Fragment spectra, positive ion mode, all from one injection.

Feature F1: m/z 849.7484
95.0850 2, 109.1019 6, 125.0949 14 [C8H13O+], 127.1108 9 [C8H15O+], 149.1312 2, 167.1431 6 [C11H19O+],
203.1813 2, 205.1951 10, 217.1963 3, 219.1752 5, 221.1896 5 [C15H25O+], 407.3657 21 [C30H47+],
408.3673 2, 424.4484 3, 425.3761 100 [C30H49O+], 426.3800 18, 426.4243 2
Identity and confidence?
Tentative composition C60H97O2+. This scan alone may not settle the call. Confidence 0.87. Retention time: 18.3 min.

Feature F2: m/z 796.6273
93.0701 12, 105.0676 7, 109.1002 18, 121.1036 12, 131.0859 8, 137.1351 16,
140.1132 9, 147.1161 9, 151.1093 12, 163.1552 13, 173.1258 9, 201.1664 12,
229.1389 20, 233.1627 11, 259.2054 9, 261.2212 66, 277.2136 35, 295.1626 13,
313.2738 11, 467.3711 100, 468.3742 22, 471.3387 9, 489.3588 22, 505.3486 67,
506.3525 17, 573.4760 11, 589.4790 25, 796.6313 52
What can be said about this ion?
Fragments with one fitting formula: 163.1552 C6H19N4O+, 147.1161 C11H15+, 109.1002 C8H13+, 93.0701 C7H9+. Retention time: 18.4 min.

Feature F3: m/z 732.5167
71.0868 3, 99.0800 4 [C6H11O+], 121.0996 3, 135.1191 3, 151.1118 6 [C10H15O+], 163.1098 4,
175.1496 2, 177.1235 3, 179.1401 6 [C10H20NaO+], 183.0407 8 [C10H8NaO2+], 217.1960 2, 239.2373 5,
259.2065 5, 277.2163 6, 295.2269 3, 313.2740 9, 315.2311 2, 333.2426 3,
351.2512 7 [C21H35O4+], 421.2688 5 [C26H38NaO3+], 491.4131 3, 571.4724 20 [C40H61NO+•], 572.4549 2, 589.4832 100 [C40H63NO2+•],
589.5616 7, 590.4841 28, 590.5479 3, 715.4916 4
What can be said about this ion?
Tentative composition C44H71NNaO6+. Another ion of the same compound would help confirm this. Confidence 0.68. Retention time: 18.4 min.

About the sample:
Organism: Euphorbia amygdaloides
Instrument: Maxis II q-TOF
Preparation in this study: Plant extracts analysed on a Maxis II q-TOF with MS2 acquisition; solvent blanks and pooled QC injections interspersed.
Dataset: Various plant parts
Repository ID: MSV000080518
